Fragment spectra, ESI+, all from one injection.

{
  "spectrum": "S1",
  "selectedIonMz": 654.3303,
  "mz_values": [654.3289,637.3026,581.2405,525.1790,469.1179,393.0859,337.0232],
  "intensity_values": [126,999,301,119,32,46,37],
  "label": ["precursor","C33H51O8P2+ (NH3 lost)","C29H43O8P2+ (C4H11N lost)","C25H35O8P2+","","C15H23O8P2+",""]
}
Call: [M+NH4]+ of C33H50O8P2; best candidate, uncertain: CC(C)(C)c1ccc(OP2(=O)OCC3(CO2)COP(=O)(Oc2ccc(C(C)(C)C)cc2C(C)(C)C)OC3)c(C(C)(C)C)c1. RT = 152 s.
Structure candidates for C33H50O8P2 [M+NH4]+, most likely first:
- 63% CC(C)(C)c1ccc(OP2(=O)OCC3(CO2)COP(=O)(Oc2ccc(C(C)(C)C)cc2C(C)(C)C)OC3)c(C(C)(C)C)c1
- 37% none of these

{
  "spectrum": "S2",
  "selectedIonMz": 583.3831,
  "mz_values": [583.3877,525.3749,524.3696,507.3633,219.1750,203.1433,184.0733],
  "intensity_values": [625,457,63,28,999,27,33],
  "label": ["precursor","","","","C15H23O+","",""]
}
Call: Ion formula probably C33H51N4O5+. RT = 147 s.
Structure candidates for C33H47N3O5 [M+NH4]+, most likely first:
- 46% CC(C)(C)c1cc(Cn2c(=O)[nH]c(=O)n(Cc3cc(C(C)(C)C)c(O)c(C(C)(C)C)c3)c2=O)cc(C(C)(C)C)c1O
- 54% none of these

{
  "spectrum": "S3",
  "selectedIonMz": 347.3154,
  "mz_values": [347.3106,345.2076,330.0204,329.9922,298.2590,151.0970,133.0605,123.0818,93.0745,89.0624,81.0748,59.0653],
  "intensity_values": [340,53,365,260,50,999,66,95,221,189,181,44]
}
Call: Ion formula probably C20H43O4+. RT = 161 s

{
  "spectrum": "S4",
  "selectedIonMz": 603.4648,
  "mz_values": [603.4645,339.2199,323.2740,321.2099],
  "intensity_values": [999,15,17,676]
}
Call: Candidate ion formulas, none certain: C34H67O6S+, score 0.31. RT = 150 s

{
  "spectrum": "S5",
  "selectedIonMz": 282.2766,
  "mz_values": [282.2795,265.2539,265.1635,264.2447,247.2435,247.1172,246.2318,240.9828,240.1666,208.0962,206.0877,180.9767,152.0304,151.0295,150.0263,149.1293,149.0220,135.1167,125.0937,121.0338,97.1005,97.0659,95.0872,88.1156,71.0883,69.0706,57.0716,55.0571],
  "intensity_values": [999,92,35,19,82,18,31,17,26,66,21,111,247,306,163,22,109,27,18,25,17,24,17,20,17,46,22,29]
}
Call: Small ions: 97.1005 C7H13+, 69.0706 C5H9+. RT = 164 s

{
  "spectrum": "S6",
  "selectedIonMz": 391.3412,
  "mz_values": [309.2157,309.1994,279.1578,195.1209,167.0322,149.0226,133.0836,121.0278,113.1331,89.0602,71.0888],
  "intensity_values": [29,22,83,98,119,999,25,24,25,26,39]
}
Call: The ion is C22H47O5+. This ion alone may not settle the call. RT = 156 s

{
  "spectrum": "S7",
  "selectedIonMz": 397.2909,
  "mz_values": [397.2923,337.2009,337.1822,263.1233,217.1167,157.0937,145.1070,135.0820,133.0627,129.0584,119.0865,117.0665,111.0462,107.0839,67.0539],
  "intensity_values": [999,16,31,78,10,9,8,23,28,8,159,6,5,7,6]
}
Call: The ion is C21H42NaO5+. This ion alone may not settle the call. RT = 151 s

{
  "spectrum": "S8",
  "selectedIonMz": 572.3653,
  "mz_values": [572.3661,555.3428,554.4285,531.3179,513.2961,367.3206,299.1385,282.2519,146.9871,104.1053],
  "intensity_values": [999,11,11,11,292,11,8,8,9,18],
  "label": ["precursor","","","","C25H47NaO7P+ (C3H9N lost)","","","","",""]
}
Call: C28H56NNaO7P+; most likely C28H56NO7P as [M+Na]+. No structure assigned. Class: Glycerophospholipids. RT = 151 s

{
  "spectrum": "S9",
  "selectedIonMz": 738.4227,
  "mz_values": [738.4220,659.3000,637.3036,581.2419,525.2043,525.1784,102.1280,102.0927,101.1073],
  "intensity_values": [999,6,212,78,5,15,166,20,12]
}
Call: Small ions: 102.1280 C6H16N+, 101.1073 C5H13N2+. RT = 157 s

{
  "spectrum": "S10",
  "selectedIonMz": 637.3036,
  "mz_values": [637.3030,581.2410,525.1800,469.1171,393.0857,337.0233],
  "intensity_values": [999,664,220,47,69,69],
  "label": ["precursor","C29H43O8P2+ (C4H8 lost)","C25H35O8P2+","C21H27O8P2+","C15H23O8P2+","C11H15O8P2+"]
}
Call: Ion formula probably C33H51O8P2+. This ion alone may not settle the call. RT = 152 s

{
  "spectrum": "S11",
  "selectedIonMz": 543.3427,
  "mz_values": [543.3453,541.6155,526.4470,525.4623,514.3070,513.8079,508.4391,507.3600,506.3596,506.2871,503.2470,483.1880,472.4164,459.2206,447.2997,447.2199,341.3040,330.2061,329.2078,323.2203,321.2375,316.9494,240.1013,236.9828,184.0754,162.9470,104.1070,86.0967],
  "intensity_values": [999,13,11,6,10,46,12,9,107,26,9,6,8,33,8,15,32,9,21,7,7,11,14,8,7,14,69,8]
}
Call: Small ions: 104.1070 C5H14NO+, 86.0967 C5H12N+. Often a marker: 104.1070 (choline); isomers are possible. RT = 144 s

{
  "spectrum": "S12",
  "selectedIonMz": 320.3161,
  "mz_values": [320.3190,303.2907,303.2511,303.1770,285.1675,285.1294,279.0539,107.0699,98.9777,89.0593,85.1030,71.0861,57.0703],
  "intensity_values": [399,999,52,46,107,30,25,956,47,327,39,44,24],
  "label": ["precursor","C18H39O3+ (NH3 lost)","","","","","","C4H11O3+","","","","C5H11+",""]
}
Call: [M+NH4]+ of C18H38O3; a weak lead is 2-(2-tetradecoxyethoxy)ethanol, CCCCCCCCCCCCCCOCCOCCO or something close to it. RT = 169 s.
Structure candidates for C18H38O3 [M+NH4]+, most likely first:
- 61% 2-(2-tetradecoxyethoxy)ethanol, CCCCCCCCCCCCCCOCCOCCO
- 39% none of these

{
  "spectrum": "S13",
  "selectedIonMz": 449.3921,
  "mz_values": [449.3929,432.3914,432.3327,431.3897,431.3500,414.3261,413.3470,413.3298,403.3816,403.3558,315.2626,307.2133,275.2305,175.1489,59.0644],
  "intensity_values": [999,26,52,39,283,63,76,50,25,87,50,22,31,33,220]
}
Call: Ion formula probably C24H53N2O5+. This ion alone may not settle the call. RT = 156 s

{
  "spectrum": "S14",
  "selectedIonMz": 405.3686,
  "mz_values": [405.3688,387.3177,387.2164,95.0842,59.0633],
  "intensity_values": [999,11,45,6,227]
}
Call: Ion formula probably C22H49N2O4+. This ion alone may not settle the call. RT = 161 s

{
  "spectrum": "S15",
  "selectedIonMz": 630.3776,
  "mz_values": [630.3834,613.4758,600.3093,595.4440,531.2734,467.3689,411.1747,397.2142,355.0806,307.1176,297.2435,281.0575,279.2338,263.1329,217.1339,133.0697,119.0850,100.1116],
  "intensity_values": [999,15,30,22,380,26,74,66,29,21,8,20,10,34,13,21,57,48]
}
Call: Small ions: 119.0850 C9H11+, 100.1116 C6H14N+. RT = 157 s

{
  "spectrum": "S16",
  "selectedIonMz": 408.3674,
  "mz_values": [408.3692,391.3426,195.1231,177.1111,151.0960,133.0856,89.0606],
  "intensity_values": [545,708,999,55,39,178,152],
  "label": ["precursor","C22H47O5+ (NH3 lost)","C8H19O5+","","","",""]
}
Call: [M+NH4]+ of C22H46O5; a weak lead is 2-[2-[2-(2-tetradecoxyethoxy)ethoxy]ethoxy]ethanol, CCCCCCCCCCCCCCOCCOCCOCCOCCO or something close to it. Class: Organooxygen compounds. RT = 153 s.
Structure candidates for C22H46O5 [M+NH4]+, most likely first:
- 51% 2-[2-[2-(2-tetradecoxyethoxy)ethoxy]ethoxy]ethanol, CCCCCCCCCCCCCCOCCOCCOCCOCCO
- 49% none of these

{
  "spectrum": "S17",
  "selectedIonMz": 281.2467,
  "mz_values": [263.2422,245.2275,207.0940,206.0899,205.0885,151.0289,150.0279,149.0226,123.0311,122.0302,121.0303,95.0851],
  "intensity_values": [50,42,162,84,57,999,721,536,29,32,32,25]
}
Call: The ion is C18H33O2+. Possibly formed in the source. Some main peaks are unassigned, so the spectrum may be mixed. RT = 168 s

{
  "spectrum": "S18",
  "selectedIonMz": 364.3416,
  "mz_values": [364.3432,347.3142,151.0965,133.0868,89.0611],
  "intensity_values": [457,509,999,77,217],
  "label": ["precursor","C20H43O4+ (NH3 lost)","C6H15O4+","",""]
}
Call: [M+NH4]+ of C20H42O4; probably 2-[2-(2-tetradecoxyethoxy)ethoxy]ethanol, CCCCCCCCCCCCCCOCCOCCOCCO or a near isomer. Class: Organooxygen compounds. RT = 161 s.
Structure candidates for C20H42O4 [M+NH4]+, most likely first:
- 72% 2-[2-(2-tetradecoxyethoxy)ethoxy]ethanol, CCCCCCCCCCCCCCOCCOCCOCCO
- 28% none of these

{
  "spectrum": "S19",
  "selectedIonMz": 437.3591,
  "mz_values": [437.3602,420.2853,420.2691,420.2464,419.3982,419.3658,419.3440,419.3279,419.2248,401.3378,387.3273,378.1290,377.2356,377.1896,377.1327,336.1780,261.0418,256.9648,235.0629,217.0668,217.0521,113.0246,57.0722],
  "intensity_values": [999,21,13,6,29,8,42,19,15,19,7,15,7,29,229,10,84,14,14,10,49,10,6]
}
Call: Ion formula probably C25H50NaO4+. This ion alone may not settle the call. RT = 166 s

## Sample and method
Organism or sample type: Homo sapiens
Study design: Plasma from patients in an intensive weight management clinic was profiled by untargeted metabolomics. Patients differed in glycemic status (normoglycemic, pre-diabetic, diabetic) and in the presence of neuropathy. The design supports comparing these groups.
Sample metadata: method: reversed-phase LC-MS QTOF positive mode; neuropathy: no neuropathy; material: plasma; clinical group: Pre-diabetic
Project: Metabolomics Workbench ST000744 - GNPS - Metabolomics of intensive weight management clinic (IWMC) weight loss
MassIVE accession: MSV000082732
